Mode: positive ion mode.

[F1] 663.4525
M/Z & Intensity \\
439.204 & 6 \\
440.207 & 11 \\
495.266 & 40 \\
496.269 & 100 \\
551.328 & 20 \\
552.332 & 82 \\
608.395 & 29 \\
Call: Likely Tris(2,4-di-tert-butylphenyl)phosphate, CC(C)(C)c1ccc(OP(=O)(Oc2ccc(C(C)(C)C)cc2C(C)(C)C)Oc2ccc(C(C)(C)C)cc2C(C)(C)C)c(C(C)(C)C)c1 (C42H63O4P, [M+H]+). Eluted at 1269 s.

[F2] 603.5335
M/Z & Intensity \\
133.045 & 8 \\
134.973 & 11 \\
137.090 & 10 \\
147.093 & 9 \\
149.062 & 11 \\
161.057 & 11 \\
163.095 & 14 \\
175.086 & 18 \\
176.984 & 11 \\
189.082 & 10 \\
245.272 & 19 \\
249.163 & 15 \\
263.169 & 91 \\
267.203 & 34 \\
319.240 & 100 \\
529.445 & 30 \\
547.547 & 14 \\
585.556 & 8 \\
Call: Tentative composition C39H71O4+. A better scan would help confirm this. Much of the strong signal is not assigned to this ion. Eluted at 1273 s.

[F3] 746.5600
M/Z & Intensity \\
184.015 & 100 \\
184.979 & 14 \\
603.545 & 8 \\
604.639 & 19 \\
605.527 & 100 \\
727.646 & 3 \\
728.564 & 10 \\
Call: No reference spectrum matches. Tentative formulas, best first: C41H82NO6P2+ 0.48. Eluted at 1274 s.

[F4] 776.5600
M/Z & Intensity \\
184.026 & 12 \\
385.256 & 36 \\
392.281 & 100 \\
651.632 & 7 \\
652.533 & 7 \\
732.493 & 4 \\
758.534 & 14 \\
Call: Tentative composition C45H79NO7P+. A better scan would help confirm this. Eluted at 1282 s.

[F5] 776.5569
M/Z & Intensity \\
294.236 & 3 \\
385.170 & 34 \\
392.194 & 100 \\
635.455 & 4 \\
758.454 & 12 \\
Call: Ion formula C45H79NO7P+; adduct and structure open. Class: Glycerophospholipids. A better scan would help confirm this. Eluted at 1291 s.

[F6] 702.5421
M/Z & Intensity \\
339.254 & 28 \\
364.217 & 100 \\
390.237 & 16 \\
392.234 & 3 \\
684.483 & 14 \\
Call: C39H77NO7P+; most likely C39H76NO7P as [M+H]+. No structure assigned. Class: Glycerophospholipids. A better scan would help confirm this. Eluted at 1302 s.
Peak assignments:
  339.254 = C20H35O4+

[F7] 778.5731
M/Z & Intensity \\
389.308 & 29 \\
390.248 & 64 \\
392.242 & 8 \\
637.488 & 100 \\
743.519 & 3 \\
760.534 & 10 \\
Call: Ion formula C45H81NO7P+; adduct and structure open. A better scan would help confirm this. Eluted at 1303 s.

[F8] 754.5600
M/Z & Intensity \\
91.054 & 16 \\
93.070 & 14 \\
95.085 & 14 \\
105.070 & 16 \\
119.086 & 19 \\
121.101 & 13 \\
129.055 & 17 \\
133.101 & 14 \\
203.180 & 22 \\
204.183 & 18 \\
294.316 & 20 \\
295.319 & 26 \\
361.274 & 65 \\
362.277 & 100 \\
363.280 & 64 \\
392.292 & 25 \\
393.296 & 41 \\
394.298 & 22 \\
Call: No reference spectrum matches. Formula: undetermined. Fragments with one fitting formula: 133.101 C10H13+, 129.055 C6H9O3+, 121.101 C9H13+, 119.086 C9H11+, 105.070 C8H9+, 95.085 C7H11+, 93.070 C7H9+, 91.054 C7H7+. Eluted at 1307 s.

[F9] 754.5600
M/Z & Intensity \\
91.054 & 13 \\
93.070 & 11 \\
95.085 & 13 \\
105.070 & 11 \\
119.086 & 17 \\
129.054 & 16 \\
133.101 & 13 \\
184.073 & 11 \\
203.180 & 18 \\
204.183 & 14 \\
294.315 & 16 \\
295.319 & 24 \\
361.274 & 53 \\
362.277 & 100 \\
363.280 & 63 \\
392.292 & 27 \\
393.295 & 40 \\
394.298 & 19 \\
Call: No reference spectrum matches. Formula: undetermined. Fragments with one fitting formula: 133.101 C10H13+, 129.054 C6H9O3+, 119.086 C9H11+, 105.070 C8H9+, 95.085 C7H11+, 93.070 C7H9+, 91.054 C7H7+. Eluted at 1315 s.

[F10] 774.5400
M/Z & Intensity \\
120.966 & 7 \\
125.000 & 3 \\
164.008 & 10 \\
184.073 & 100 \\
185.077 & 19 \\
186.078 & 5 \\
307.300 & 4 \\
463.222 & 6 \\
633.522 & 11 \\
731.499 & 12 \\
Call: Tentative composition C45H77NO7P+. A better scan would help confirm this. Eluted at 1316 s.
Peak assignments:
  184.073 = C5H15NO4P+
  463.222 = C25H36O6P+
  731.499 = C43H72O7P+

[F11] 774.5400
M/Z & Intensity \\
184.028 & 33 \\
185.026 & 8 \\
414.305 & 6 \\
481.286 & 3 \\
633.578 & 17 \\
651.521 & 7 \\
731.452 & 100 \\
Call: Tentative composition C45H77NO7P+. A better scan would help confirm this. Much of the strong signal is not assigned to this ion. Eluted at 1316 s.

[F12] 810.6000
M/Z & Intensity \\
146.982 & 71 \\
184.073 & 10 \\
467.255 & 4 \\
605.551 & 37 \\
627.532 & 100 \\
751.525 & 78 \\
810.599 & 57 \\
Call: Tentative composition C44H86NNaO8P+. A better scan would help confirm this. Eluted at 1326 s.
Peak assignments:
  146.982 = C2H5NaO4P+
  605.551 = C39H73O4+
  751.525 = C41H77NaO8P+
  810.599 = C44H86NNaO8P+ (precursor)

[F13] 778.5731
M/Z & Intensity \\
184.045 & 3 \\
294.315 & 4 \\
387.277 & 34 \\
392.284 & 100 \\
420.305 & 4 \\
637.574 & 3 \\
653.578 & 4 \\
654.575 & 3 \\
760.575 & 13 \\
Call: Ion formula C45H81NO7P+; adduct and structure open. A better scan would help confirm this. Eluted at 1339 s.
Peak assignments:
  387.277 = C24H37NO3+•

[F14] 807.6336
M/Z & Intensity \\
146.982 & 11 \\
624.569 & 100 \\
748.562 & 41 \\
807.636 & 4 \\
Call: Tentatively the lipid SM 40:2;O2 (C45H89N2O6P, [M+Na]+). Eluted at 1341 s.
Peak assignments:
  146.982 = C2H5NaO4P+
  748.562 = C42H80NNaO6P+
  807.636 = C45H89N2NaO6P+ (precursor)

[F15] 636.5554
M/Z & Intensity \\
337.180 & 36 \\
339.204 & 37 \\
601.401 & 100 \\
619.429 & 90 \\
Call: Ion formula C39H74NO5+; adduct and structure open. A better scan would help confirm this. Much of the strong signal is not assigned to this ion. Eluted at 1344 s.

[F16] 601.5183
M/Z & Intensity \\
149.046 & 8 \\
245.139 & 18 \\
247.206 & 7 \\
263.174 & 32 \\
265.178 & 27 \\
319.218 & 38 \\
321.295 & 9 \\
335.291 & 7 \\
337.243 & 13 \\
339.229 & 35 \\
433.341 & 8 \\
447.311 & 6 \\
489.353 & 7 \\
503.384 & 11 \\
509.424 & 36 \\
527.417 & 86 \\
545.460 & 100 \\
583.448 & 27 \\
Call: Tentative composition C39H69O4+. Much of the strong signal is not assigned to this ion. Eluted at 1344 s.

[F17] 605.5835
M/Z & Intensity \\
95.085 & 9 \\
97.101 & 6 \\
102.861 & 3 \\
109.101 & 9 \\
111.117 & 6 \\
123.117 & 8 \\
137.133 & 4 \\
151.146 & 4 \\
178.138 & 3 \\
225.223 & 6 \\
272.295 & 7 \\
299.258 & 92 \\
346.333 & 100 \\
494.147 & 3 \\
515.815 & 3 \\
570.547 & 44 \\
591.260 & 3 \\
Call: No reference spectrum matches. Formula: undetermined. Precursor loses H2O + NH3 to 570.547. Fragments with one fitting formula: 123.117 C9H15+, 111.117 C8H15+, 109.101 C8H13+, 97.101 C7H13+, 95.085 C7H11+. Eluted at 1356 s.

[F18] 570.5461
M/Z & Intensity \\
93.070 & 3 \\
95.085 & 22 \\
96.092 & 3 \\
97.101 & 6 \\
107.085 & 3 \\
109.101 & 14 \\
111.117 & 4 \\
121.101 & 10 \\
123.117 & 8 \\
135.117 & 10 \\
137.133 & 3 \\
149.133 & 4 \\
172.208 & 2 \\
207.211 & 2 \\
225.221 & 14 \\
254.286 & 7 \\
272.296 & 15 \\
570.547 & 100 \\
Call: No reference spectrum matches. Formula: undetermined. Fragments with one fitting formula: 149.133 C11H17+, 137.133 C10H17+, 135.117 C10H15+, 123.117 C9H15+, 121.101 C9H13+, 111.117 C8H15+, 109.101 C8H13+, 107.085 C8H11+, 97.101 C7H13+, 95.085 C7H11+, 93.070 C7H9+. Eluted at 1356 s.

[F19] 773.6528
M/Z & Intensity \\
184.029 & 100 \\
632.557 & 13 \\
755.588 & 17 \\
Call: Probably PE-Cer 42:1;O2, C44H89N2O6P, as [M+H]+. A better scan would help confirm this. Eluted at 1358 s.
Peak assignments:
  184.029 = C8H9O3P+•

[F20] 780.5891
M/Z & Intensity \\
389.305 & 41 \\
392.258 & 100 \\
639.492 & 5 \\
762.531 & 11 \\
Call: Tentative composition C45H83NO7P+. Eluted at 1360 s.
Peak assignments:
  389.305 = C25H41O3+
  392.258 = C26H34NO2+

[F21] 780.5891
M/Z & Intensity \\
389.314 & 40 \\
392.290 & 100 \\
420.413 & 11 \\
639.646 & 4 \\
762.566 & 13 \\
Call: Ion formula C45H83NO7P+; adduct and structure open. A better scan would help confirm this. Eluted at 1370 s.

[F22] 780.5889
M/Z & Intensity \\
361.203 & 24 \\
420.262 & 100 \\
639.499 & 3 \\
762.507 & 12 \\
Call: Ion formula C45H83NO7P+; adduct and structure open. Class: Glycerophospholipids. A better scan would help confirm this. Eluted at 1380 s.

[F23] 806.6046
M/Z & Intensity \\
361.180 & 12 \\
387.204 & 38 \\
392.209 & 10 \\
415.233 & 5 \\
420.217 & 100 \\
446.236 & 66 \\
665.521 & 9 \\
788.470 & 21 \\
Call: Ion formula C47H85NO7P+; adduct and structure open. A better scan would help confirm this. Eluted at 1381 s.

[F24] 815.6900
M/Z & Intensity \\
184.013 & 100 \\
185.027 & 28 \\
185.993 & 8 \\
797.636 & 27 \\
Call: Tentatively the lipid SM 42:2;O2 (C47H93N2O6P, [M+H]+). What was isolated is the M+2 isotope of that ion. Eluted at 1405 s.

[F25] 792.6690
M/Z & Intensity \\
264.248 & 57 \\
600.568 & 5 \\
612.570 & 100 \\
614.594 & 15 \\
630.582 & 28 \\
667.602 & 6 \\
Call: Probably HexCer 42:2;O2, C48H91NO8, as [M+H-H2O]+. A better scan would help confirm this. Eluted at 1408 s.
Peak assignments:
  612.570 = C41H74NO2+
  630.582 = C41H76NO3+
  667.602 = C45H79O3+

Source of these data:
Source: Homo sapiens
Acquired on: LTQ Velos ETD
Sample: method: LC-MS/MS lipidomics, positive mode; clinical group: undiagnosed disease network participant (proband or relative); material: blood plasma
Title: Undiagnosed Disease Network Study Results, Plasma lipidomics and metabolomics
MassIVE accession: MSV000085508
